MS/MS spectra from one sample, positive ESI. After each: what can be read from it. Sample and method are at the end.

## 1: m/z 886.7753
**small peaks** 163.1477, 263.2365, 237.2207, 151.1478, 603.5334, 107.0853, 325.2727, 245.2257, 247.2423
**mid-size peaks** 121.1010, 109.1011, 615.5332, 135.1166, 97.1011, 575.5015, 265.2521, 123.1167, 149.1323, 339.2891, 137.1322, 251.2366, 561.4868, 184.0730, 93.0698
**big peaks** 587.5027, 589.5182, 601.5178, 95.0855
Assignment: Fragments with one fitting formula: 163.1477 C12H19+, 151.1478 C11H19+, 149.1323 C11H17+, 137.1322 C10H17+, 135.1166 C10H15+, 123.1167 C9H15+, 121.1010 C9H13+, 109.1011 C8H13+, 107.0853 C8H11+, 97.1011 C7H13+, 95.0855 C7H11+, 93.0698 C7H9+. Formula: undetermined. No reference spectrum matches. Eluted at 4237 s.

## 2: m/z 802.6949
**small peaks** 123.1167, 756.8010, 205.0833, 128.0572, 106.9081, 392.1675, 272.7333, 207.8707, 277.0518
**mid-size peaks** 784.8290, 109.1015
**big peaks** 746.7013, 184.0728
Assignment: Fragments with one fitting formula: 123.1167 C9H15+, 109.1015 C8H13+. Formula: undetermined. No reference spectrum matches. Eluted at 4229 s.

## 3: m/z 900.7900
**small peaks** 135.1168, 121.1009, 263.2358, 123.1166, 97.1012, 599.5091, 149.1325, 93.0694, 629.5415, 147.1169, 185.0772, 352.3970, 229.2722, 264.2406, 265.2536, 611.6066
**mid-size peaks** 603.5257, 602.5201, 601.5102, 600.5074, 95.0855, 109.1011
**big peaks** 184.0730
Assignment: Fragments with one fitting formula: 135.1168 C10H15+, 123.1166 C9H15+, 121.1009 C9H13+, 109.1011 C8H13+, 97.1012 C7H13+, 95.0855 C7H11+. Formula: undetermined. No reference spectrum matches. Eluted at 4217 s.

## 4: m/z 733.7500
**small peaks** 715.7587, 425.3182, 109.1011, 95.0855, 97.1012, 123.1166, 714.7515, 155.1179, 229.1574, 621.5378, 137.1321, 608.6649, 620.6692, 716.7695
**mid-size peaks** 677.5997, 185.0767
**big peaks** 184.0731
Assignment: Fragments with one fitting formula: 123.1166 C9H15+, 109.1011 C8H13+, 97.1012 C7H13+, 95.0855 C7H11+. Formula: undetermined. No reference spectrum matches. Eluted at 4215 s.

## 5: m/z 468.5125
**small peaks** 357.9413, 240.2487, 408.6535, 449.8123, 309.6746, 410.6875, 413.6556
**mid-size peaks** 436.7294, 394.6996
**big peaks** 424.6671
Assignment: The ion is C31H66NO+. This scan alone may not settle the call. Eluted at 4210 s.

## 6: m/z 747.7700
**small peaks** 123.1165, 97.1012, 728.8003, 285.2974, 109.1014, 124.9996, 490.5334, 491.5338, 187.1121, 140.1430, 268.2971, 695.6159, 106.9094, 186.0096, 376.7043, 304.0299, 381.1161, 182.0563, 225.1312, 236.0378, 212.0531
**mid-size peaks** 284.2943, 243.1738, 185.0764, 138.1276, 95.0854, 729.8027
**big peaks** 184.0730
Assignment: Fragments with one fitting formula: 138.1276 C9H16N+, 123.1165 C9H15+, 109.1014 C8H13+, 97.1012 C7H13+, 95.0854 C7H11+. Formula: undetermined. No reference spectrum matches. Eluted at 4275 s.

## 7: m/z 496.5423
**small peaks** 283.3226, 452.5185 [C31H66N+ (loss of C2H4O)], 268.2992
**mid-size peaks** 284.3307 [C19H42N+]
**big peaks** 300.3254 [C19H42NO+ (loss of C14H28)], 282.3151 [C19H40N+], 496.5446 [C33H70NO+ (precursor)]
Assignment: Ion C33H70NO+, likely [M]+ of C33H70NO; structure open. Eluted at 4234 s.
Possible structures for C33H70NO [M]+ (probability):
CCCCCCCCCCCCCCCC[N+](C)(CCO)CCCCCCCCCCCCCC (in silico) (15%)
3-hydroxybutyl-methyl-di(tetradecyl)azanium, CCCCCCCCCCCCCC[N+](C)(CCCCCCCCCCCCCC)CCC(C)O (5%)
CCCCCCCCCCCCCCCC[N+](C)(CCCCCCCCCCCCCC)C(C)O (in silico) (4%)
none of these (76%)

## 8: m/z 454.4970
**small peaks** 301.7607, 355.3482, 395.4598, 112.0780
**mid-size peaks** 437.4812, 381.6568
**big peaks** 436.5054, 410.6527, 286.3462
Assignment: The ion is C30H64NO+. This scan alone may not settle the call. Some main peaks are unassigned, so the spectrum may be mixed. Eluted at 4204 s.

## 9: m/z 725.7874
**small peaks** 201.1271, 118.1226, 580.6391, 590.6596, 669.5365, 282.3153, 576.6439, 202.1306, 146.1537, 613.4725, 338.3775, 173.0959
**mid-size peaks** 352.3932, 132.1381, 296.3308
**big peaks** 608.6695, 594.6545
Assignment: Fragments with one fitting formula: 132.1381 C7H18NO+, 118.1226 C6H16NO+. Formula: undetermined. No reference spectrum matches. Eluted at 4223 s.

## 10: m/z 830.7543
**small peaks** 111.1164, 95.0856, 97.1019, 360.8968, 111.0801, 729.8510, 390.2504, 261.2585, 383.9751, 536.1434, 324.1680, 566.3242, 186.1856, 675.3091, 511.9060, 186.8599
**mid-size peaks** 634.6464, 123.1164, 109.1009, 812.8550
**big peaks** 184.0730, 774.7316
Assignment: Fragments with one fitting formula: 123.1164 C9H15+, 111.1164 C8H15+, 109.1009 C8H13+, 97.1019 C7H13+, 95.0856 C7H11+. Formula: undetermined. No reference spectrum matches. Eluted at 4272 s.

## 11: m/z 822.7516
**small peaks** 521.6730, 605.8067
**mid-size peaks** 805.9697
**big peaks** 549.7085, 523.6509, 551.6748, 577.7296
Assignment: Tentative composition C51H100NO6+. Eluted at 4247 s.

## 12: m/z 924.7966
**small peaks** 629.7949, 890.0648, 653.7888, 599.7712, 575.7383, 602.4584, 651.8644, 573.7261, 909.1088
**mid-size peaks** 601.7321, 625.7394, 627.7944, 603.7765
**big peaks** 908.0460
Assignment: Tentative composition C59H106NO6+. Eluted at 4240 s.

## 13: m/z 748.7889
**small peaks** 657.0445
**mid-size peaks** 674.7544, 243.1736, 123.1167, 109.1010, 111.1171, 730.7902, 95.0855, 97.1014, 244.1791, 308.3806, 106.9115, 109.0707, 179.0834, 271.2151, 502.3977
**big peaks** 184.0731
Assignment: Fragments with one fitting formula: 123.1167 C9H15+, 111.1171 C8H15+, 109.1010 C8H13+, 97.1014 C7H13+, 95.0855 C7H11+. Formula: undetermined. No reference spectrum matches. Eluted at 4261 s.

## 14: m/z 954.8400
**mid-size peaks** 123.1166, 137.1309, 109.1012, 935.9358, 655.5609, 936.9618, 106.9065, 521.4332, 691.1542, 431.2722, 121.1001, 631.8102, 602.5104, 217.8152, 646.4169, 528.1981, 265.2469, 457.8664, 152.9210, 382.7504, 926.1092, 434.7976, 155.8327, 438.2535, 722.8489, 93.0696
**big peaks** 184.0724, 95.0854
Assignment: Fragments with one fitting formula: 123.1166 C9H15+, 109.1012 C8H13+, 95.0854 C7H11+, 93.0696 C7H9+. Formula: undetermined. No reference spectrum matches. Eluted at 4275 s.

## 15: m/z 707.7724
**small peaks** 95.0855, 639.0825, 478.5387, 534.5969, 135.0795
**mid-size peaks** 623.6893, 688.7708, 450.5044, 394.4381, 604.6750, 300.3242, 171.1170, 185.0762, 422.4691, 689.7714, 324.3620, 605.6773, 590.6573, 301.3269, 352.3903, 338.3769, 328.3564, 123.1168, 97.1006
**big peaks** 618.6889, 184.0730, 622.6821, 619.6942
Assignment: Fragments with one fitting formula: 171.1170 C13H15+, 123.1168 C9H15+, 97.1006 C7H13+, 95.0855 C7H11+. Formula: undetermined. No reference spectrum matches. Eluted at 4269 s.

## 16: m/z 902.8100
**small peaks** 340.2896, 631.5591, 149.1327 [C11H17+], 630.5567, 96.0891, 339.2884 [C21H39O3+], 107.0850 [C8H11+], 136.1196, 111.1167 [C8H15+], 177.1643 [C13H21+], 575.5008 [C37H67O4+], 163.1490 [C12H19+]
**mid-size peaks** 604.5381 [C39H72O4+•], 95.0855 [C7H11+], 605.5402 [C38H71NO4+•], 109.1012 [C8H13+], 601.5149 [C39H69O4+], 184.0732 [C9H12O4+•], 121.1009 [C9H13+], 135.1166 [C10H15+], 577.5088 [C36H67NO4+•], 266.2547, 265.2525 [C18H33O+], 576.5062, 97.1013 [C7H13+], 123.1166 [C9H15+]
**big peaks** 602.5215, 603.5251 [C38H69NO4+•]
Assignment: Tentative composition C57H108NO6+. Likely class: Glycerolipids. This scan alone may not settle the call. Eluted at 4250 s.

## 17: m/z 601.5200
**mid-size peaks** 121.1004 [C9H13+], 97.1015 [C7H13+], 550.5804, 265.2519 [C18H33O+], 135.1169 [C10H15+], 106.9095, 263.2344, 509.8622, 262.0352, 149.1340, 338.7163, 340.7419, 170.8921, 194.1085 [C15H14+•]
**big peaks** 95.0855 [C7H11+], 601.5175 [C39H69O4+ (precursor)], 109.1011 [C8H13+]
Assignment: Tentative composition C39H69O4+. Eluted at 4257 s.

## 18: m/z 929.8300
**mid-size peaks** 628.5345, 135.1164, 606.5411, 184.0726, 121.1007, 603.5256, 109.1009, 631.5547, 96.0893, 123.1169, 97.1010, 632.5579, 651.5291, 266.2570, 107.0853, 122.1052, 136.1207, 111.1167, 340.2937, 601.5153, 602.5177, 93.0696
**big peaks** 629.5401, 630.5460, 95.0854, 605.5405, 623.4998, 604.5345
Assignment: Fragments with one fitting formula: 135.1164 C10H15+, 123.1169 C9H15+, 121.1007 C9H13+, 111.1167 C8H15+, 109.1009 C8H13+, 107.0853 C8H11+, 97.1010 C7H13+, 95.0854 C7H11+, 93.0696 C7H9+. Formula: undetermined. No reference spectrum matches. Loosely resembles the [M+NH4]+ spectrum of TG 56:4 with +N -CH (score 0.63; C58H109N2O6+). Eluted at 4268 s.

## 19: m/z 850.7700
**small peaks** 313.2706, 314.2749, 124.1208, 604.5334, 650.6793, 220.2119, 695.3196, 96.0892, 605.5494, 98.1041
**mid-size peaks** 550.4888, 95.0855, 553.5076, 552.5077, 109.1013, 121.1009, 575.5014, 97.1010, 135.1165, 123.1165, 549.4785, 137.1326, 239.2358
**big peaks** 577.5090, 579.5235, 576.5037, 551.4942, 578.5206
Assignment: Tentative composition C53H102NO6+. What was isolated is the M+2 isotope of that ion. Eluted at 4258 s.

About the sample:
Organism or sample type: Homo sapiens
MS platform: LTQ Orbitrap Velos
Sample metadata: material: primary human airway epithelial cells; method: lipidomics LC-MS/MS positive mode, HSS T3 column, LTQ Orbitrap Velos; time: 0 h; treatment: icMERS-CoV infection
Title: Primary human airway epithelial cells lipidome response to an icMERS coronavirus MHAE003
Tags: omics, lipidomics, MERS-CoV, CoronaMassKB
